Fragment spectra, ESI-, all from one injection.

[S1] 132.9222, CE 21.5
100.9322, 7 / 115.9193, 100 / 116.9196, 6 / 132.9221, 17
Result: Likely inorganic or metal-containing ion. A better scan would help confirm this. Elutes at 14.3 min.

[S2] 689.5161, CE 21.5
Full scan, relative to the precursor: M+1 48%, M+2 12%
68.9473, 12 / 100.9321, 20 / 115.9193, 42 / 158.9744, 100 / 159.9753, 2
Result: Likely inorganic or metal-containing ion. Elutes at 14.3 min.

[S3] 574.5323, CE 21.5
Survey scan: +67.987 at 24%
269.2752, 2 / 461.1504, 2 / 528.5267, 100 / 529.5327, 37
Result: Likely inorganic or metal-containing ion. A better scan would help confirm this. Elutes at 14.3 min.

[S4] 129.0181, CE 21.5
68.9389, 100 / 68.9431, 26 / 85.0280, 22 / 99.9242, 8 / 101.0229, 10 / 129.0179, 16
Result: Likely inorganic or metal-containing ion. The spectrum may be mixed. Elutes at 14.3 min.

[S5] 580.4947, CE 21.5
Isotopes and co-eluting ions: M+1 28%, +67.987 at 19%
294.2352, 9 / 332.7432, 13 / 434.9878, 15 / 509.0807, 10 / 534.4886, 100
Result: Ion formula probably C35H66NO5-. Elutes at 14.3 min.
Peaks:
534.4886 C34H64NO3- loss of CH2O2

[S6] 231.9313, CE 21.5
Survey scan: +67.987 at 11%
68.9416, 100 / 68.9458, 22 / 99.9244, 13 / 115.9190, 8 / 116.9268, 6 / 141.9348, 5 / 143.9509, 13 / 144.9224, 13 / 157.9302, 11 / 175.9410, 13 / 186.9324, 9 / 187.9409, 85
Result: Likely inorganic or metal-containing ion. Elutes at 14.3 min.

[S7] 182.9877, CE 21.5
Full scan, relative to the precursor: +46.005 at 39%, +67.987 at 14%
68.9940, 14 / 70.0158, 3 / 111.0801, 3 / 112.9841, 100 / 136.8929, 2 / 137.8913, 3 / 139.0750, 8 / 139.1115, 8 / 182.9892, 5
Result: Likely inorganic or metal-containing ion. A better scan would help confirm this. Elutes at 14.3 min.

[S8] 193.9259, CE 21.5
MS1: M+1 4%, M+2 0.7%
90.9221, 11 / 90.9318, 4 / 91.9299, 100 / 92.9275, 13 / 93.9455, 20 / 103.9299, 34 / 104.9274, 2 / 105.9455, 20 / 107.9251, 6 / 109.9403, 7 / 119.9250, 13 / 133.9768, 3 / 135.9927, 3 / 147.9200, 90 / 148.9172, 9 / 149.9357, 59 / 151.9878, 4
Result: Likely inorganic or metal-containing ion. Elutes at 14.3 min.

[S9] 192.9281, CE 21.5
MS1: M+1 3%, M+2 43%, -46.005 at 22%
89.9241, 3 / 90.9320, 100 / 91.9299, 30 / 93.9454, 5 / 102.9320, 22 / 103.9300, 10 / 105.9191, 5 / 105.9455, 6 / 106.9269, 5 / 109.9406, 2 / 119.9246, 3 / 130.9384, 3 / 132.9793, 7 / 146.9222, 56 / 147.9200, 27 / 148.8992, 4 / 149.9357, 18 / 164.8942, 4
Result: Likely inorganic or metal-containing ion. Elutes at 14.3 min.

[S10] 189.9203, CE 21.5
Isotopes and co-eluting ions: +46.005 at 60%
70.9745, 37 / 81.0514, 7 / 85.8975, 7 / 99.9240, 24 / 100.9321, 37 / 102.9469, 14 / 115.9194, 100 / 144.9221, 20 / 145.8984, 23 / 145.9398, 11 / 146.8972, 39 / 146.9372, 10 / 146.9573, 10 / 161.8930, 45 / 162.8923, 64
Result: Likely inorganic or metal-containing ion. Elutes at 14.3 min.

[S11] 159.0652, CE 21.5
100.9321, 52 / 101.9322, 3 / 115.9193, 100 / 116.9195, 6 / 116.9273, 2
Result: Likely inorganic or metal-containing ion. The spectrum may be mixed. Elutes at 14.3 min.

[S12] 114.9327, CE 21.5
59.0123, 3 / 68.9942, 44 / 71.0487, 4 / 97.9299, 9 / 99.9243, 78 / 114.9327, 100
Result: Likely inorganic or metal-containing ion. A better scan would help confirm this. The spectrum may be mixed. Elutes at 14.3 min.

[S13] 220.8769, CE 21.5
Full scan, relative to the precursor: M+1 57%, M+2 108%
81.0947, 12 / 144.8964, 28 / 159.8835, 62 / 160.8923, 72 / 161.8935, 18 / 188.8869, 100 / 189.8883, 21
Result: Likely inorganic or metal-containing ion. Elutes at 14.3 min.

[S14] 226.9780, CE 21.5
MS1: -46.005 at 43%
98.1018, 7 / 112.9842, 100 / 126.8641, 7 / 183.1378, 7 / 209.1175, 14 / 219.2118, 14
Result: Likely inorganic or metal-containing ion. A better scan would help confirm this. Elutes at 14.3 min.

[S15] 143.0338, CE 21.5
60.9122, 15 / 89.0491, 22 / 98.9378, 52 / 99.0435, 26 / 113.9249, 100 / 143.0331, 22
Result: Likely inorganic or metal-containing ion. The spectrum may be mixed. Elutes at 14.3 min.

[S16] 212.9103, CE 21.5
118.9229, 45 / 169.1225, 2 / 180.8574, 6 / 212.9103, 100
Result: Likely inorganic or metal-containing ion. A better scan would help confirm this. Elutes at 14.4 min.

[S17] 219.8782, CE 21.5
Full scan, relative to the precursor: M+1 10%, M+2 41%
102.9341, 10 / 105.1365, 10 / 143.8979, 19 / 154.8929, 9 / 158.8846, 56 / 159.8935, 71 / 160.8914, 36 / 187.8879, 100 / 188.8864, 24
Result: Likely inorganic or metal-containing ion. Elutes at 14.4 min.

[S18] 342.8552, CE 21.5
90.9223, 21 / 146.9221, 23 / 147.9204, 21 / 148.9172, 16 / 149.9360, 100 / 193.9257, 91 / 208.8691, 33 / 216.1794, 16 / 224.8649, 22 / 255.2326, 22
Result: Likely inorganic or metal-containing ion. Elutes at 14.4 min.

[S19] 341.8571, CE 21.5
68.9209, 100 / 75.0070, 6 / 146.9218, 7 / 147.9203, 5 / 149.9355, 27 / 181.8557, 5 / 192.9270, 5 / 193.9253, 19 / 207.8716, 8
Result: Likely inorganic or metal-containing ion. Elutes at 14.4 min.

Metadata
Sample origin: Solanum lycopersicum
Instrument: Thermo Q Exactive Plus Orbitrap
Preparation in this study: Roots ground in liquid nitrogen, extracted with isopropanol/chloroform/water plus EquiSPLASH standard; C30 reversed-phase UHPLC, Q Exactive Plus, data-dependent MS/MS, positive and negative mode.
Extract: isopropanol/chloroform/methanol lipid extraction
Treatment: control (no waterlogging)
Material: roots
Method: C30 reversed phase, negative mode
Strain: Moneymaker
Project: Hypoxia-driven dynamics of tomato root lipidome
